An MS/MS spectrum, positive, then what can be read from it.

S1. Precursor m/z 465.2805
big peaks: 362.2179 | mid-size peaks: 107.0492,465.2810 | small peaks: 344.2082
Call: By mass alone: 107.0492 C7H7O+. Ranked ion formulas (unconfirmed): C21H41N2O9+ 0.43. Retention time: 95 s.

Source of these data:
Sample origin: Cucumis melo
Instrument: Q Exactive
Study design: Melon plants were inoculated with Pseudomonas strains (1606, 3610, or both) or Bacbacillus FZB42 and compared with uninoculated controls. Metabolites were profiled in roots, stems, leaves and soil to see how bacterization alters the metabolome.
Run details: material: stem 2; treatment: Pseudomonas 1606 and 3610 together
Study: bacterized plants
